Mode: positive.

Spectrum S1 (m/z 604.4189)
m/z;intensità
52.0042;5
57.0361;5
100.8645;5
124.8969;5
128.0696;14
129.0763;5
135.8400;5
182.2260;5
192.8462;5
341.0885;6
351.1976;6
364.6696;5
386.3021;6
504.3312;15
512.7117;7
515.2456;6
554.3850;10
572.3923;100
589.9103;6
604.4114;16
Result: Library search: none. Tentative formulas, best first: C35H58NO7+, score 0.21. Mass differences fit CH4O to 572.3923. Small ions: 128.0696 C6H10NO2+. RT = 453 s

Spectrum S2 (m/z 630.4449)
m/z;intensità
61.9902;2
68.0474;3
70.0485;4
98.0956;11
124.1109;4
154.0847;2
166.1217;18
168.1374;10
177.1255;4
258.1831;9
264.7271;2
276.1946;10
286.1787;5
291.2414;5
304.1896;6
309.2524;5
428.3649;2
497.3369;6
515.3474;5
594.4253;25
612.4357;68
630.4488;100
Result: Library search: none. Tentative formulas, best first: C36H60N3O6+, score 0.83. If right, neutral C36H59N3O6, [M+H]+. Under C36H60N3O6+: main product ions: 612.4357 C36H58N3O5+, 594.4253 C36H56N3O4+, 309.2524 C18H33N2O2+, 304.1896 C18H26NO3+, 291.2414 C18H31N2O+, 286.1787 C18H24NO2+, 276.1946 C17H26NO2+, 258.1831 C17H24NO+, 177.1255 C12H17O+, 168.1374 C10H18NO+, 166.1217 C10H16NO+, 124.1109 C8H14N+, 98.0956 C6H12N+. RT = 455 s

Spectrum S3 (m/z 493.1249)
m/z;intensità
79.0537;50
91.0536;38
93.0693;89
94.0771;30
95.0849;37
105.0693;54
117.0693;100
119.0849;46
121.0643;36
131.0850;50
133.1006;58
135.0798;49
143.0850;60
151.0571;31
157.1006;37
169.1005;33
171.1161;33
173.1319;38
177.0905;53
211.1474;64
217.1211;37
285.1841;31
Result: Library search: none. Tentative formulas, best first: C30H21O7+, score 0.12; C22H25N2O9S+, score 0.08. Small ions: 173.1319 C13H17+, 171.1161 C13H15+, 169.1005 C13H13+, 157.1006 C12H13+, 143.0850 C11H11+, 135.0798 C9H11O+, 133.1006 C10H13+, 131.0850 C10H11+, 121.0643 C8H9O+, 119.0849 C9H11+, 117.0693 C9H9+, 105.0693 C8H9+, 95.0849 C7H11+, 93.0693 C7H9+, 91.0536 C7H7+, 79.0537 C6H7+. Often a marker: 91.0536 (benzyl or tropylium); isomers are possible. RT = 457 s

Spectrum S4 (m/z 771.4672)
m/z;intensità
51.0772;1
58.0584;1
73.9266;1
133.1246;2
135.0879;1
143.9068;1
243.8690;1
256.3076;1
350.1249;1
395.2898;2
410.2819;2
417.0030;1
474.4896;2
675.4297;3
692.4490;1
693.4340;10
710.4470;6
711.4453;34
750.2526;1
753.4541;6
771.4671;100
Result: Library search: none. No formula scored well. Mass differences fit H2O to 753.4541, C2H4O2 to 711.4453. RT = 459 s

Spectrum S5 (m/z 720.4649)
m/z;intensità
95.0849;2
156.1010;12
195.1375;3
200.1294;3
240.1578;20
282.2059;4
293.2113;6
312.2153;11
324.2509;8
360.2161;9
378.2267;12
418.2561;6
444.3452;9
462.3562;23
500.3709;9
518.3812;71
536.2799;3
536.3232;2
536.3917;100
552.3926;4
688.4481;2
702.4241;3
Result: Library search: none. Tentative formulas, best first: C40H66NO10+, score 0.71. Under C40H66NO10+: fragment formulas: 536.3917 C31H54NO6+, 518.3812 C31H52NO5+, 500.3709 C31H50NO4+, 462.3562 C28H48NO4+, 444.3452 C28H46NO3+, 418.2561 C24H36NO5+, 378.2267 C21H32NO5+, 360.2161 C21H30NO4+, 324.2509 C19H34NO3+, 312.2153 C17H30NO4+, 240.1578 C13H22NO3+, 156.1010 C8H14NO2+. RT = 469 s

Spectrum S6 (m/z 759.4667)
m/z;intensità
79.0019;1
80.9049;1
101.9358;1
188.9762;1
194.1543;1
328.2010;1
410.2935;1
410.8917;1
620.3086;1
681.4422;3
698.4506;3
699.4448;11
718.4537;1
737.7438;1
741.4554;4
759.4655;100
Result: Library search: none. Tentative formulas, best first: C44H63N4O7+, score 0.22. Mass differences fit H2O to 741.4554, C2H4O2 to 699.4448. RT = 484 s

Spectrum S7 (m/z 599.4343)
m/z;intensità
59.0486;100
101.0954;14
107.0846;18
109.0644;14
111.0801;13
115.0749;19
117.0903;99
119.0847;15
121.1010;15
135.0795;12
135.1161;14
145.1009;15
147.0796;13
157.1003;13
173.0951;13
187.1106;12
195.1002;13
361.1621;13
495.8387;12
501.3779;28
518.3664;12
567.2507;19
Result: [M+H]+ of C30H62O11, probably PPG (10), CC(O)COC(C)COC(C)COC(C)COC(C)COC(C)COC(C)COC(C)COC(C)COC(C)CO. Class: Organooxygen compounds. Estimated probability 0.75. RT = 489 s.
Annotated peaks: 195.1002 C11H15O3+; 187.1106 C13H15O+; 173.0951 C12H13O+; 157.1003 C12H13+; 147.0796 C10H11O+; 145.1009 C11H13+; 135.1161 C10H15+; 135.0795 C9H11O+; 121.1010 C9H13+; 119.0847 C9H11+; 117.0903 C6H13O2+; 115.0749 C6H11O2+; 111.0801 C7H11O+; 109.0644 C7H9O+; 107.0846 C8H11+; 101.0954 C6H13O+; 59.0486 C3H7O+
Candidates for C30H62O11 [M+H]+, with the chance of each: PPG (10), CC(O)COC(C)COC(C)COC(C)COC(C)COC(C)COC(C)COC(C)COC(C)COC(C)CO (0.75); CC(O)COC(C)COC(C)COC(C)COC(C)COCC(C)OCC(C)OCC(C)OCC(C)OCC(C)O (0.08); none of these (0.17)

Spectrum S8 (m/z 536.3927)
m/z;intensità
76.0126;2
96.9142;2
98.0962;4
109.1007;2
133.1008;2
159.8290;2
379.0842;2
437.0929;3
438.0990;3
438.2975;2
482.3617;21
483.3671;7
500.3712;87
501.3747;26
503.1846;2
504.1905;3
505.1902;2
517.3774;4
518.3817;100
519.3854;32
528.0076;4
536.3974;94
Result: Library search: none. No formula scored well. Mass differences fit H2O to 518.3817, 2 H2O to 500.3712, 3 H2O to 482.3617. RT = 498 s

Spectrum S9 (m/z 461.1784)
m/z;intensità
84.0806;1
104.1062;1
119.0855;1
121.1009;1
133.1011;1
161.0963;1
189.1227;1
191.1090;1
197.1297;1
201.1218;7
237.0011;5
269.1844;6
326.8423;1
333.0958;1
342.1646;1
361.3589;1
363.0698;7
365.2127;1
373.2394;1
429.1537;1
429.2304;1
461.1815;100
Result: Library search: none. No formula scored well. Small ions: 133.1011 C10H13+, 121.1009 C9H13+, 119.0855 C9H11+, 104.1062 C5H14NO+, 84.0806 C5H10N+. RT = 498 s

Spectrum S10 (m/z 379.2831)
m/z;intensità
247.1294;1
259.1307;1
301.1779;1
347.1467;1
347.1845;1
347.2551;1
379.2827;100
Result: Best ion formula, uncertain: C23H39O4+. This scan alone may not settle the call. RT = 503 s

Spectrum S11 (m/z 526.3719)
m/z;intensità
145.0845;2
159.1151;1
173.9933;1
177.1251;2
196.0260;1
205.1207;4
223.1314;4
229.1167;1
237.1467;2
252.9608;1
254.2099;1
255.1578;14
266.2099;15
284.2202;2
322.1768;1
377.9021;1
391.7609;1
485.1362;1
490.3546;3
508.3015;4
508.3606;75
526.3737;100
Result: C29H52NO7+; most likely C29H51NO7 as [M+H]+. No structure assigned. This scan alone may not settle the call. Estimated probability 0.76. RT = 508 s.
Annotated peaks: 526.3737 C29H52NO7+ precursor; 508.3606 C29H50NO6+ (loss of H2O); 266.2099 C16H28NO2+; 255.1578 C14H23O4+; 223.1314 C13H19O3+; 205.1207 C13H17O2+

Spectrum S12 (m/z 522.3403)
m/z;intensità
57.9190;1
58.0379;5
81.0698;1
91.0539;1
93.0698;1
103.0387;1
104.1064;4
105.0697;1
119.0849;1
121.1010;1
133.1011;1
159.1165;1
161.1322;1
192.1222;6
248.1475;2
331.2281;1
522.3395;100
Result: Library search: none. No formula scored well. Small ions: 161.1322 C12H17+, 159.1165 C12H15+, 133.1011 C10H13+, 121.1010 C9H13+, 119.0849 C9H11+, 105.0697 C8H9+, 104.1064 C5H14NO+, 103.0387 C4H7O3+, 93.0698 C7H9+, 91.0539 C7H7+, 81.0698 C6H9+. Often a marker: 104.1064 (choline); isomers are possible. RT = 514 s

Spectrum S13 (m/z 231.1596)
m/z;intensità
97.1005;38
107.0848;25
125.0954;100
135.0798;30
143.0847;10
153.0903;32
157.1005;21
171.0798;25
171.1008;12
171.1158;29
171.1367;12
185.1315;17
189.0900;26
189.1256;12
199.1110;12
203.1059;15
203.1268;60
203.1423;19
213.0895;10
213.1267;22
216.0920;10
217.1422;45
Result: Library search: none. No formula scored well. Small ions: 171.1367 C10H19O2+, 171.1158 C13H15+, 171.1008 C9H15O3+, 157.1005 C12H13+, 125.0954 C8H13O+, 97.1005 C7H13+. RT = 527 s

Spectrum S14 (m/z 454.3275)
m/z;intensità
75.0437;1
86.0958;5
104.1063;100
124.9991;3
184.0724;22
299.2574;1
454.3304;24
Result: Likely the lipid LPC O-14:0 (C22H48NO6P, [M+H]+). Estimated probability 0.80. RT = 531 s.
Annotated peaks: 454.3304 C22H49NO6P+ precursor; 184.0724 C5H15NO4P+; 104.1063 C5H14NO+; 86.0958 C5H12N+

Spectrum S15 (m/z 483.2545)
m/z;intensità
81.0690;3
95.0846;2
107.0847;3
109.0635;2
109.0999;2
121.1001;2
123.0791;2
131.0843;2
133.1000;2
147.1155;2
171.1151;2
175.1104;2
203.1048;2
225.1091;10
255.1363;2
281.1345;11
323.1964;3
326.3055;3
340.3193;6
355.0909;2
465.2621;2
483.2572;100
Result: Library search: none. No formula scored well. Small ions: 147.1155 C11H15+, 133.1000 C10H13+, 131.0843 C10H11+, 121.1001 C9H13+, 109.0999 C8H13+, 107.0847 C8H11+, 95.0846 C7H11+, 81.0690 C6H9+. RT = 546 s

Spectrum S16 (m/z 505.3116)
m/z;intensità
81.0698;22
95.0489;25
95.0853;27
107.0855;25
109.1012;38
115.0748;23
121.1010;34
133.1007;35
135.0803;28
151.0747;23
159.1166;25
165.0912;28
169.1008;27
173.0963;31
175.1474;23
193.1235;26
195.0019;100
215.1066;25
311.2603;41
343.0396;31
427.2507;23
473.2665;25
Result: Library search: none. No formula scored well. Small ions: 169.1008 C13H13+, 159.1166 C12H15+, 151.0747 C9H11O2+, 135.0803 C9H11O+, 133.1007 C10H13+, 121.1010 C9H13+, 115.0748 C6H11O2+, 109.1012 C8H13+, 107.0855 C8H11+, 95.0853 C7H11+, 95.0489 C6H7O+, 81.0698 C6H9+. RT = 556 s

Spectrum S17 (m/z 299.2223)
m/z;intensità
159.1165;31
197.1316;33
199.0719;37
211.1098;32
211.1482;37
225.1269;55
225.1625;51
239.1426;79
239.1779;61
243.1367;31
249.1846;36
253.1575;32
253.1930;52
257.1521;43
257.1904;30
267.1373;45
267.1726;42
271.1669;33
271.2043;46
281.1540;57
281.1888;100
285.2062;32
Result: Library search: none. No formula scored well. RT = 583 s

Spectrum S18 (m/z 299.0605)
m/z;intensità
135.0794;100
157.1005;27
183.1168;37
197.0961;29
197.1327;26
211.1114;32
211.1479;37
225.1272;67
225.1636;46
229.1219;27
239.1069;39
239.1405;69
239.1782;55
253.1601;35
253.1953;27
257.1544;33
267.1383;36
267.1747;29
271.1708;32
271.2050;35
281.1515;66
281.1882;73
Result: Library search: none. No formula scored well. RT = 584 s

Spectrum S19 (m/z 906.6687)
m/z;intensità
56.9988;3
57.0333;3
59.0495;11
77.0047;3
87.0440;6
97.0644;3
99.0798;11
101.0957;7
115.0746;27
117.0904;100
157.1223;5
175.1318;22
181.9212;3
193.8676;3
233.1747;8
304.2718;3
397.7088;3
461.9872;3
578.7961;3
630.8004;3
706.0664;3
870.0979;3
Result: [M+NH4]+ of C45H92O16, probably CC(O)COC(C)COC(C)COC(C)COC(C)COC(C)COC(C)COC(C)COC(C)COC(C)COC(C)COC(C)COC(C)COC(C)COC(C)CO. Class: Organooxygen compounds. Estimated probability 0.75. RT = 585 s.
Annotated peaks: 175.1318 C9H19O3+; 157.1223 C9H17O2+; 117.0904 C6H13O2+; 115.0746 C6H11O2+; 101.0957 C6H13O+; 99.0798 C6H11O+; 87.0440 C4H7O2+; 59.0495 C3H7O+
Candidates for C45H92O16 [M+NH4]+, with the chance of each: CC(O)COC(C)COC(C)COC(C)COC(C)COC(C)COC(C)COC(C)COC(C)COC(C)COC(C)COC(C)COC(C)COC(C)COC(C)CO (0.75); none of these (0.25)

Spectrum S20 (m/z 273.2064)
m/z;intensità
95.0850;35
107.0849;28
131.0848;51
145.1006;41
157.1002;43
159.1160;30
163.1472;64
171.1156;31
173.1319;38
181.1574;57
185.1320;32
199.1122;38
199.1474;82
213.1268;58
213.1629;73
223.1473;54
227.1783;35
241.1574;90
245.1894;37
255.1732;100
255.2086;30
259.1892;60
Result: Best ion formula, uncertain: C15H29O4+. This scan alone may not settle the call. RT = 598 s

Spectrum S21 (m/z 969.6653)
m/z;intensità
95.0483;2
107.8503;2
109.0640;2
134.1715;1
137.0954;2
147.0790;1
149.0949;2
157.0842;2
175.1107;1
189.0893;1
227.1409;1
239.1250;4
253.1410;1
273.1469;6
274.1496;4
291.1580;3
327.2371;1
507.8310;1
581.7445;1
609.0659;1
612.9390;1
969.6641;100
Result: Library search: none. No formula scored well. Small ions: 149.0949 C10H13O+, 137.0954 C9H13O+, 109.0640 C7H9O+, 95.0483 C6H7O+. RT = 599 s

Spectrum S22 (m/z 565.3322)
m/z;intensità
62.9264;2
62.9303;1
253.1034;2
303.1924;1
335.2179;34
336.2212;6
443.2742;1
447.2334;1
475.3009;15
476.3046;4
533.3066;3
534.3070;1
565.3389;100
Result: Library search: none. No formula scored well. Mass differences fit CH4O to 533.3066. RT = 600 s

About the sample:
Acquired on: Q Exactive
Run type: standard
Dataset: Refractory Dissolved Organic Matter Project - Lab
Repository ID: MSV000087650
